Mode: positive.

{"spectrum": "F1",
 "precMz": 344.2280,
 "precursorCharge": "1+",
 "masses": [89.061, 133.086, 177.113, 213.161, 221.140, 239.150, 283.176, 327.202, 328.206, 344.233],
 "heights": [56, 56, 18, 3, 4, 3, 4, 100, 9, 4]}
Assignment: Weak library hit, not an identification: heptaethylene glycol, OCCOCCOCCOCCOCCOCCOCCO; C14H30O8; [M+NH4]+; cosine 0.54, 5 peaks. No confident formula. Small ions: 133.086 C6H13O3+, 89.061 C4H9O2+. Eluted at 1.8 min.

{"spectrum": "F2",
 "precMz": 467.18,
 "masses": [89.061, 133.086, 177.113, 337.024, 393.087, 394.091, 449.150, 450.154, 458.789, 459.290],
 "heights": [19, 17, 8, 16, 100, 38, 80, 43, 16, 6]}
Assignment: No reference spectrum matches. No confident formula. Small ions: 89.061 C4H9O2+. Eluted at 1.9 min.

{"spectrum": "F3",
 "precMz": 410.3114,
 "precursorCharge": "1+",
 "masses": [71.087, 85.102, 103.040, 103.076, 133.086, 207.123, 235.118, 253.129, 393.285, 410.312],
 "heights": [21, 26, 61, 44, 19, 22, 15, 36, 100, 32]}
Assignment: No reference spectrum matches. No confident formula. Small ions: 103.076 C5H11O2+, 103.040 C4H7O3+, 85.102 C6H13+, 71.087 C5H11+. Eluted at 1.9 min.

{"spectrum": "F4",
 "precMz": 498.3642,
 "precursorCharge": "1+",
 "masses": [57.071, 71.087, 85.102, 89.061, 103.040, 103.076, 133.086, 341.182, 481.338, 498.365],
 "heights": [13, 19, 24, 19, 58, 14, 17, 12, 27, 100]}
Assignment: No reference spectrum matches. No confident formula. Small ions: 103.076 C5H11O2+, 103.040 C4H7O3+, 89.061 C4H9O2+, 85.102 C6H13+, 71.087 C5H11+. Eluted at 1.9 min.

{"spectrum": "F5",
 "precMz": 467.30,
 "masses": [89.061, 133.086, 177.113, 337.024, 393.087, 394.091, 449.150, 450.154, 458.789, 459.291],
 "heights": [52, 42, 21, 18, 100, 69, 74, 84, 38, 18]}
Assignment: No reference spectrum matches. No confident formula. Small ions: 89.061 C4H9O2+. Eluted at 1.9 min.

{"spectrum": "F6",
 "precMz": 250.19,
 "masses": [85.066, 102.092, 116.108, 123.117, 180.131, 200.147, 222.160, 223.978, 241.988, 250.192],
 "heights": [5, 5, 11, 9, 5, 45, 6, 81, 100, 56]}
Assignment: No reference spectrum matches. No confident formula. Small ions: 123.117 C9H15+, 116.108 C6H14NO+. Eluted at 1.9 min.

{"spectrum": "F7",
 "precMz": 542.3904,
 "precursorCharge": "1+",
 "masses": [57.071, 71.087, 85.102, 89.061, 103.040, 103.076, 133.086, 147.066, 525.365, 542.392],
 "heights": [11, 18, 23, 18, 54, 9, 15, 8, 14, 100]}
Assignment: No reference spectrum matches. No confident formula. Small ions: 103.076 C5H11O2+, 103.040 C4H7O3+, 89.061 C4H9O2+, 85.102 C6H13+, 71.087 C5H11+. Eluted at 1.9 min.

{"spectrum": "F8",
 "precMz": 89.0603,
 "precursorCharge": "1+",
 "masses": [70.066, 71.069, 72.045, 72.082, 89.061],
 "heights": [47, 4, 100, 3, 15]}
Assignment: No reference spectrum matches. No confident formula. Eluted at 2.0 min.

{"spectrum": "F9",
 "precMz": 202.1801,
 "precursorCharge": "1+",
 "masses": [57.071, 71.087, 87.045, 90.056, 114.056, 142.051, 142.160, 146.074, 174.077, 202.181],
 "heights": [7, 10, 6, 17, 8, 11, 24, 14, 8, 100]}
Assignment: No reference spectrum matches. No confident formula. Small ions: 142.160 C9H20N+, 90.056 C3H8NO2+, 87.045 C4H7O2+, 71.087 C5H11+. Eluted at 2.1 min.

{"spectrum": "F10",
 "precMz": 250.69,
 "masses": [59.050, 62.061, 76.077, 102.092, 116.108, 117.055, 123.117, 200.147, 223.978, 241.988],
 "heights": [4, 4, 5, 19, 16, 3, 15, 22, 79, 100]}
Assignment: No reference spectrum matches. No confident formula. Eluted at 2.1 min.

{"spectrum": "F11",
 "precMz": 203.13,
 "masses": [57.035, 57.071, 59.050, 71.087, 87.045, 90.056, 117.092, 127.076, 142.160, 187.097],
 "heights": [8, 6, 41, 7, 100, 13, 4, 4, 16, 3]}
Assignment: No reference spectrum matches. No confident formula. Small ions: 142.160 C9H20N+, 87.045 C4H7O2+, 71.087 C5H11+. Eluted at 2.2 min.

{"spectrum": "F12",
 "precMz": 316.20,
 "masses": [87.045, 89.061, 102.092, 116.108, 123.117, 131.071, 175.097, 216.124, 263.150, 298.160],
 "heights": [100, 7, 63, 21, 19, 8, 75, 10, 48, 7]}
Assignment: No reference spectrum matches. No confident formula. Small ions: 123.117 C9H15+, 116.108 C6H14NO+, 102.092 C5H12NO+, 89.061 C4H9O2+, 87.045 C4H7O2+. Eluted at 2.2 min.

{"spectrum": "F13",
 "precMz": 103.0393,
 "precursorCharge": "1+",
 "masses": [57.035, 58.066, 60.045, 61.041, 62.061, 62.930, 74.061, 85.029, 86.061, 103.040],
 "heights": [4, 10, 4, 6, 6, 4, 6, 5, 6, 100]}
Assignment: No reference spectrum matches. No confident formula. Small ions: 85.029 C4H5O2+. Eluted at 2.3 min.

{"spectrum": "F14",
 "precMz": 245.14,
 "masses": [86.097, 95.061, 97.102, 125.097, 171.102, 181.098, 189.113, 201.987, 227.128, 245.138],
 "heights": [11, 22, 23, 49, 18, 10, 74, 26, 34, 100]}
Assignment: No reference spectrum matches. No confident formula. Small ions: 125.097 C8H13O+, 97.102 C7H13+, 95.061 C5H7N2+, 86.097 C5H12N+. Eluted at 2.3 min.

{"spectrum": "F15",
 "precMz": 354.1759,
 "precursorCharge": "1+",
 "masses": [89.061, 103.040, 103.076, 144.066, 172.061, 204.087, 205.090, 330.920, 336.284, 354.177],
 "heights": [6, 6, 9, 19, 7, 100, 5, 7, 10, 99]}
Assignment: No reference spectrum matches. No confident formula. Small ions: 144.066 C6H10NO3+, 103.076 C5H11O2+, 103.040 C4H7O3+, 89.061 C4H9O2+. Eluted at 2.3 min.

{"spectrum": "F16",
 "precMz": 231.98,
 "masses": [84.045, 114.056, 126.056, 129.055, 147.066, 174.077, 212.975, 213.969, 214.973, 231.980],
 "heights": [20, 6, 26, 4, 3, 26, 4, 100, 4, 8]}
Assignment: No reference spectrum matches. No confident formula. Eluted at 2.3 min.

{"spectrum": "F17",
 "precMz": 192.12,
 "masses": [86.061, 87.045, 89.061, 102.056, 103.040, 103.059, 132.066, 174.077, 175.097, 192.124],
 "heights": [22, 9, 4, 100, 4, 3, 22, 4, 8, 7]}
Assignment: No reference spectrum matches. No confident formula. Eluted at 2.3 min.

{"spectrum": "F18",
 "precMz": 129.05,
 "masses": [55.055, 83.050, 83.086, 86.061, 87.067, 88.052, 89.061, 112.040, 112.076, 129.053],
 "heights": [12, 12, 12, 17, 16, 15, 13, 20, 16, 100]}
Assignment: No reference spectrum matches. No confident formula. Eluted at 2.4 min.

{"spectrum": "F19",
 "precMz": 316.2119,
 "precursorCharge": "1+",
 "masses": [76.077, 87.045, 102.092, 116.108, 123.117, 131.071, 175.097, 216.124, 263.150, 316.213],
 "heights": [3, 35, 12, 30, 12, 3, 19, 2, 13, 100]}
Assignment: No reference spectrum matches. No confident formula. Small ions: 123.117 C9H15+, 116.108 C6H14NO+, 102.092 C5H12NO+, 87.045 C4H7O2+, 76.077 C3H10NO+. Eluted at 2.4 min.

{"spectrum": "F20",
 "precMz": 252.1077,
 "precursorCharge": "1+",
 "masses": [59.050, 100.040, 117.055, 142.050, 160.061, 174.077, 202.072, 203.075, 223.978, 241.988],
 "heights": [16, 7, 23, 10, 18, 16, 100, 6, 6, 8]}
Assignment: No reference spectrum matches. No confident formula. Small ions: 117.055 C5H9O3+, 100.040 C4H6NO2+. Eluted at 2.4 min.

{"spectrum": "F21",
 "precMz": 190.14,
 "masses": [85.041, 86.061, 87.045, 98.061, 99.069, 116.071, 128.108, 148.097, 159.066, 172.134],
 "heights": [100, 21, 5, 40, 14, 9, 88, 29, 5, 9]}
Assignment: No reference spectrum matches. No confident formula. Eluted at 2.4 min.

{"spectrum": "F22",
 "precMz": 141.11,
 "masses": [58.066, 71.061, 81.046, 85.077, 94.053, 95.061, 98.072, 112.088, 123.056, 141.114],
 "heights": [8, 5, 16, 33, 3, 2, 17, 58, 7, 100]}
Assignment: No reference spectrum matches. No confident formula. Eluted at 2.5 min.

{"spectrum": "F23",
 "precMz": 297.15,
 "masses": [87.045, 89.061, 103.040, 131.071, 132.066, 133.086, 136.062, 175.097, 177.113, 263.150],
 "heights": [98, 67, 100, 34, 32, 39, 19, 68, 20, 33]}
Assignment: Reads as magnesium adduct ion (MgC10H24N3O4Na+). Eluted at 2.5 min.

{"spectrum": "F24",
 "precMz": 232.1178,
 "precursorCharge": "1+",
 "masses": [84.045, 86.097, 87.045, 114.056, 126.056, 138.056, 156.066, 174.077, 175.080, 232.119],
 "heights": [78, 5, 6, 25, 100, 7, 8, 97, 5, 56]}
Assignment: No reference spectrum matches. No confident formula. Small ions: 126.056 C6H8NO2+, 114.056 C5H8NO2+, 87.045 C4H7O2+, 86.097 C5H12N+, 84.045 C4H6NO+. Eluted at 2.5 min.

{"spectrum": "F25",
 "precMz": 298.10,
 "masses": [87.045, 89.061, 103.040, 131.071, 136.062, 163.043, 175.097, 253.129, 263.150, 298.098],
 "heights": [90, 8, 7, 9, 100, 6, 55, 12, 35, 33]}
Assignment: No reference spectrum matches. No confident formula. Small ions: 131.071 C6H11O3+, 103.040 C4H7O3+, 89.061 C4H9O2+, 87.045 C4H7O2+. Eluted at 2.5 min.

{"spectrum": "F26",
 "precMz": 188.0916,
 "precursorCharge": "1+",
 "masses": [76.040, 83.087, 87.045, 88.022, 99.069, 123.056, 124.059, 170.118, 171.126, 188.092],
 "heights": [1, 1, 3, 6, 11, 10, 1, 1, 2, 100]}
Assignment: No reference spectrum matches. No confident formula. Small ions: 123.056 C6H7N2O+, 87.045 C4H7O2+, 83.087 C6H11+, 76.040 C2H6NO2+. Eluted at 2.6 min.

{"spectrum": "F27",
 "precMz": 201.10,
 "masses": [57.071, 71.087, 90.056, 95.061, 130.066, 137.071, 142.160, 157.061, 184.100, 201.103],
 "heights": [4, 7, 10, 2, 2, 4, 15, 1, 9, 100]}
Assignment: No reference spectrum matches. No confident formula. Small ions: 157.061 C6H9N2O3+, 95.061 C5H7N2+, 90.056 C3H8NO2+, 71.087 C5H11+. Eluted at 2.6 min.

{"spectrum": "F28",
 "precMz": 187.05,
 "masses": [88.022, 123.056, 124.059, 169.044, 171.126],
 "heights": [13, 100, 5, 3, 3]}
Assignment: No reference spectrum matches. No confident formula. Small ions: 123.056 C6H7N2O+. Eluted at 2.6 min.

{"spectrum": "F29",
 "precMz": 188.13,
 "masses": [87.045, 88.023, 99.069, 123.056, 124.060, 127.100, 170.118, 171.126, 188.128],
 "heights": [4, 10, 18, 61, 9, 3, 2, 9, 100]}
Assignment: Ion formula probably C9H19N2S+. The selected precursor is its M+1 isotope peak. Eluted at 2.6 min.

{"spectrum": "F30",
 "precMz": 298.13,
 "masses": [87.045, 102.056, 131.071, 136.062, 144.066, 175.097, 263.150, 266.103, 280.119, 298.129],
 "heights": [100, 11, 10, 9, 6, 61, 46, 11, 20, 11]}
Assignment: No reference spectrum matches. No confident formula. Small ions: 144.066 C6H10NO3+, 136.062 C5H6N5+, 131.071 C6H11O3+, 102.056 C4H8NO2+, 87.045 C4H7O2+. Eluted at 2.6 min.

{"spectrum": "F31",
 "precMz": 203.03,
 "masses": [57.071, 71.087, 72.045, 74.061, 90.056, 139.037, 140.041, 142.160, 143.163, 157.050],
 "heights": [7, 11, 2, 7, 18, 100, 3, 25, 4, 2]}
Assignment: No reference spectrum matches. No confident formula. Eluted at 2.7 min.

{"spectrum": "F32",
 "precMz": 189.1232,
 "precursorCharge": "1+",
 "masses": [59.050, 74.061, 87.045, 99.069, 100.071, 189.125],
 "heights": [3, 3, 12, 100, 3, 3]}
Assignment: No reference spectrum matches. No confident formula. Small ions: 87.045 C4H7O2+. Eluted at 2.7 min.

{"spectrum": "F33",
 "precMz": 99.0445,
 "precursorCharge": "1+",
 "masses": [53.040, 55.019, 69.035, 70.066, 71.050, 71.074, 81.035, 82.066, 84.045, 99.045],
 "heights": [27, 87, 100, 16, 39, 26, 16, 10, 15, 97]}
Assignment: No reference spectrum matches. No confident formula. Small ions: 81.035 C5H5O+, 71.050 C4H7O+, 69.035 C4H5O+. Eluted at 2.8 min.

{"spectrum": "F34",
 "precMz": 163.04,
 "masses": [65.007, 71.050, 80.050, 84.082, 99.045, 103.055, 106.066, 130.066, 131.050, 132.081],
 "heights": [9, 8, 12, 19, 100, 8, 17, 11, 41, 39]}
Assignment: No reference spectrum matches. No confident formula. Small ions: 103.055 C8H7+, 99.045 C5H7O2+, 84.082 C5H10N+. Eluted at 2.8 min.

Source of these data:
Organism or sample type: Avena barbata
MS platform: Q Exactive
Preparation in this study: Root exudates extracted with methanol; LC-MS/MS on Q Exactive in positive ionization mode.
Sample metadata: method: positive mode, MS/MS, Q Exactive; extract: methanol; material: root exudate; time: 3 weeks; setting: hydroponic culture
Dataset: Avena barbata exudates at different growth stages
Tags: Plant exudates, LCMS, Avena
